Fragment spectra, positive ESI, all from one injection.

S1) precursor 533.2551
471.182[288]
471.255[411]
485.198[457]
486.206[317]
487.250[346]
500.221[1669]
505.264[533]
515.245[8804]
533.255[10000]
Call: C33H33N4O3+; most likely C33H32N4O3 as [M+H]+. No structure assigned. Likely class: Tetrapyrroles and derivatives. Estimated probability 0.81. Observed at 11.3 min.
Fragment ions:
  485.198 = C31H25N4O2+ loss of C2H8O
  515.245 = C33H31N4O2+ loss of H2O
  533.255 = C33H33N4O3+ precursor

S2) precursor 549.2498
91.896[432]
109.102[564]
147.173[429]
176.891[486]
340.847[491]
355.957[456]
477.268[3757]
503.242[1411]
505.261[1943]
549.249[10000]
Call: C33H33N4O4+; most likely C33H32N4O4 as [M+H]+. No structure assigned. Likely class: Tetrapyrroles and derivatives. A better scan would help confirm this. Estimated probability 0.78. Observed at 11.4 min.
Fragment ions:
  109.102 = C8H13+
  477.268 = C31H33N4O+ loss of C2O3
  505.261 = C32H33N4O2+ loss of CO2
  549.249 = C33H33N4O4+ precursor
Possible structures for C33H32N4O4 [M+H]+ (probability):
  C=Cc1c(C)c2cc3nc4c5c6nc(cc7[nH]c(cc1[nH]2)c(C)c7CC)C(C)=C6C(=O)OC5(O)C(=O)CCC4C3C, p=0.15
  C=Cc1c(C)c2cc3nc(c4c5[nH]c(cc6nc(cc1[nH]2)C(C)=C6CC)c(C)c5C(=O)OC4=O)C(CCC=O)C3C (in silico), p=0.06
  not listed, p=0.79

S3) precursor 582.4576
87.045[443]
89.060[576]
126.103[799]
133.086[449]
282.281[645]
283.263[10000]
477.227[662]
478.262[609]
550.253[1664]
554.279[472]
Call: Composition C30H64NO9+; not identified further. Observed at 11.4 min.

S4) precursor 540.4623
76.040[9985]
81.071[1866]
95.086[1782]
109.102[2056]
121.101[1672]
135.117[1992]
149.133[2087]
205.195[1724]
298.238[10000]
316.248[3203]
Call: Composition C32H62NO5+; not identified further. Likely class: Carboxylic acids and derivatives. Estimated probability 1.00. Observed at 11.4 min.
Fragment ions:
  76.040 = C2H6NO2+
  81.071 = C6H9+
  95.086 = C7H11+
  109.102 = C8H13+
  121.101 = C9H13+
  135.117 = C10H15+
  149.133 = C11H17+
  205.195 = C15H25+

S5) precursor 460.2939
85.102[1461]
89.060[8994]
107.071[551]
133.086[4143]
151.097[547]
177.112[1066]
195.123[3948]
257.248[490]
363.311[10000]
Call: Composition C20H46NO8S+; not identified further. Likely class: Organic sulfuric acids and derivatives. Estimated probability 0.99. Observed at 11.4 min.
Fragment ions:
  85.102 = C6H13+
  89.060 = C4H9O2+
  107.071 = C4H11O3+
  133.086 = C6H13O3+
  151.097 = C6H15O4+
  177.112 = C8H17O4+
  195.123 = C8H19O5+
  257.248 = C16H33O2+

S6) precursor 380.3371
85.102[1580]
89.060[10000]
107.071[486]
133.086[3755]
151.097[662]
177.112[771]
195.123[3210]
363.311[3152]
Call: Likely 3,6,9,12-Tetraoxatetracosan-1-ol, CCCCCCCCCCCCOCCOCCOCCOCCO or a close isomer (C20H42O5, [M+NH4]+). Likely class: Organooxygen compounds. Estimated probability 0.83. Observed at 11.4 min.
Fragment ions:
  85.102 = C6H13+
  107.071 = C4H11O3+
  151.097 = C6H15O4+
  195.123 = C8H19O5+
Possible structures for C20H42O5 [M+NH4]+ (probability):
  3,6,9,12-Tetraoxatetracosan-1-ol, CCCCCCCCCCCCOCCOCCOCCOCCO, p=0.83
  2-[2-[2-[2-(3-methylundecoxy)ethoxy]ethoxy]ethoxy]ethanol, CCCCCCCCC(C)CCOCCOCCOCCOCCO, p=0.06
  not listed, p=0.11

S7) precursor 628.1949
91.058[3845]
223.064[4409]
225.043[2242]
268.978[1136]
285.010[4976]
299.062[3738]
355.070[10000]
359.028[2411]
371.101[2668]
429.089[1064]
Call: Reads as siloxane background ion. Estimated probability 0.95. Observed at 11.4 min.

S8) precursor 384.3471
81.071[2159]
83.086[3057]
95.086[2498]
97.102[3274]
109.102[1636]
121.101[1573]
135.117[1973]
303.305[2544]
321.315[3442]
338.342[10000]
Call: C23H46NO3+; most likely C23H45NO3 as [M+H]+. No structure assigned. Estimated probability 0.98. Observed at 11.4 min.
Fragment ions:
  81.071 = C6H9+
  83.086 = C6H11+
  95.086 = C7H11+
  97.102 = C7H13+
  109.102 = C8H13+
  121.101 = C9H13+
  135.117 = C10H15+
Possible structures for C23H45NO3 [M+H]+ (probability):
  23-amino-23-oxotricosanoic acid, NC(=O)CCCCCCCCCCCCCCCCCCCCCC(=O)O, p=0.14
  not listed, p=0.86

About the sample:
Source given for the study: environmental samples
Mass spectrometer: Q Exactive
Preparation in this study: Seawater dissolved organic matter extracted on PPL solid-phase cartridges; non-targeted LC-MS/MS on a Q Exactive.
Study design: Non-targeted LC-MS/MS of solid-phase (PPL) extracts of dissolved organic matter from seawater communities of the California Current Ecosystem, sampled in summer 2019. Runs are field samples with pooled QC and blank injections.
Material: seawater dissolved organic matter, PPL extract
Extract: PPL solid-phase extraction
Setting: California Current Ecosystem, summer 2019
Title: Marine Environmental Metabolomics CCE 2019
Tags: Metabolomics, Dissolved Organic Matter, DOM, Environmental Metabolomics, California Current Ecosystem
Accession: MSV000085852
